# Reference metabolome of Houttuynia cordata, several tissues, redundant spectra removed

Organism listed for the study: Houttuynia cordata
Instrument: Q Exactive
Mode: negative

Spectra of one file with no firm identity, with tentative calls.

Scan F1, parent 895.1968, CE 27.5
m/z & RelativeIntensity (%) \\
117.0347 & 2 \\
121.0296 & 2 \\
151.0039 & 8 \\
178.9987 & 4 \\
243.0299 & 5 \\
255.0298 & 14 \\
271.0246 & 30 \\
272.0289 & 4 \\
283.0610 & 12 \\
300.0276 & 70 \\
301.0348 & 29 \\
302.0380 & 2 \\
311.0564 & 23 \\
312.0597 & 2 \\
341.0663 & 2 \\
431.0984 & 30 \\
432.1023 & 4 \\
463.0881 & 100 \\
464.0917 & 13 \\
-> Best ion formula, uncertain: C42H39O22-. Likely class: Flavonoids.
Fragment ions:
  m/z 243.0299 C13H7O5-
  m/z 283.0610 C16H11O5-
  m/z 300.0276 C15H8O7-•
  m/z 301.0348 C15H9O7-
  m/z 311.0564 C17H11O6-
  m/z 431.0984 C21H19O10-
  m/z 463.0881 C21H19O12-

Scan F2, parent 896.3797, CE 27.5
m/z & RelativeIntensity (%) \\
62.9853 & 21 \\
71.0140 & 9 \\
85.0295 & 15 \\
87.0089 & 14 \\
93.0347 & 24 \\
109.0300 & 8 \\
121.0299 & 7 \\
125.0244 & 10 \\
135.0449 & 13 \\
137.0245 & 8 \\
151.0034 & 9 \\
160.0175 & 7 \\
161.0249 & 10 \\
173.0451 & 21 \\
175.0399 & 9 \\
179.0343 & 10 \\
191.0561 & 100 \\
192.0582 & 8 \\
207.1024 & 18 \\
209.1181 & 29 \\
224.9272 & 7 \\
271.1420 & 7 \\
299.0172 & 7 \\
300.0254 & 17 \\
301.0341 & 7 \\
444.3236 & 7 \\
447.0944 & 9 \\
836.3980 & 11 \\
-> By mass alone: 125.0244 C6H5O3-, 109.0300 C6H5O2-, 93.0347 C6H5O-, 87.0089 C3H3O3-, 85.0295 C4H5O2-, 71.0140 C3H3O2-. No confident formula. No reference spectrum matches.

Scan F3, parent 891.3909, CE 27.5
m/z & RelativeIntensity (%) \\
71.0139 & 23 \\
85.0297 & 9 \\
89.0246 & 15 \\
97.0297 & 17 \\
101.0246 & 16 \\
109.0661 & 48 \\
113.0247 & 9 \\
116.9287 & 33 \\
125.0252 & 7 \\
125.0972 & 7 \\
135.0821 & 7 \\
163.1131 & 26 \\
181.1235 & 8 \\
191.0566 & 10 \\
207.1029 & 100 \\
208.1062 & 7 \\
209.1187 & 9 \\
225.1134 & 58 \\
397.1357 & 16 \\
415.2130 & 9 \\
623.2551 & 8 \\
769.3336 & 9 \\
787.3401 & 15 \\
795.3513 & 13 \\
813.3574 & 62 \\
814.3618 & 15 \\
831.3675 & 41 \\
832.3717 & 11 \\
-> By mass alone: 163.1131 C11H15O-, 135.0821 C9H11O-, 125.0972 C8H13O-, 125.0252 C6H5O3-, 113.0247 C5H5O3-, 109.0661 C7H9O-, 101.0246 C4H5O3-, 97.0297 C5H5O2-, 89.0246 C3H5O3-, 85.0297 C4H5O2-, 71.0139 C3H3O2-. No confident formula. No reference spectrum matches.
